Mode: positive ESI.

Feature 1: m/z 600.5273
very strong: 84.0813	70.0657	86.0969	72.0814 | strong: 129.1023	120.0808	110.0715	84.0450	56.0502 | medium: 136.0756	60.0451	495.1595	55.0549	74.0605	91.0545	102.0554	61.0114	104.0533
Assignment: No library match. Formula: undetermined. Small ions: 120.0808 C8H10N+, 110.0715 C5H8N3+, 102.0554 C4H8NO2+, 91.0545 C7H7+, 86.0969 C5H12N+, 84.0813 C5H10N+, 84.0450 C4H6NO+, 74.0605 C3H8NO+, 72.0814 C4H10N+, 70.0657 C4H8N+, 60.0451 C2H6NO+, 56.0502 C3H6N+, 55.0549 C4H7+. Observed at 6.0 min.

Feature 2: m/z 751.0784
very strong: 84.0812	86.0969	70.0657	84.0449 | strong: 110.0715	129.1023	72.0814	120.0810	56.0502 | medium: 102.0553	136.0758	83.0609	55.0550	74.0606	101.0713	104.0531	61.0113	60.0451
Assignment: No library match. Formula: undetermined. Small ions: 120.0810 C8H10N+, 110.0715 C5H8N3+, 102.0553 C4H8NO2+, 101.0713 C4H9N2O+, 86.0969 C5H12N+, 84.0812 C5H10N+, 84.0449 C4H6NO+, 83.0609 C4H7N2+, 74.0606 C3H8NO+, 72.0814 C4H10N+, 70.0657 C4H8N+, 60.0451 C2H6NO+, 56.0502 C3H6N+, 55.0550 C4H7+. Observed at 6.0 min.

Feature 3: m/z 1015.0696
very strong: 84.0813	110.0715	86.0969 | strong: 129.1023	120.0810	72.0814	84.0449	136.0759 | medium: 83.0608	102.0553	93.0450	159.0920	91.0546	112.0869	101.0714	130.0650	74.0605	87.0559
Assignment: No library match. Formula: undetermined. Small ions: 159.0920 C10H11N2+, 130.0650 C9H8N+, 120.0810 C8H10N+, 112.0869 C5H10N3+, 110.0715 C5H8N3+, 102.0553 C4H8NO2+, 101.0714 C4H9N2O+, 93.0450 C5H5N2+, 91.0546 C7H7+, 87.0559 C3H7N2O+, 86.0969 C5H12N+, 84.0813 C5H10N+, 84.0449 C4H6NO+, 83.0608 C4H7N2+, 74.0605 C3H8NO+, 72.0814 C4H10N+. Observed at 6.0 min.

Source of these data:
Source: Golden Syrian hamster
Acquired on: Q Exactive Plus
Health: infected with Leishmania donovani
Treatment: antibiotics
Method: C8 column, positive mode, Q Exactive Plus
Material: spleen
Dataset: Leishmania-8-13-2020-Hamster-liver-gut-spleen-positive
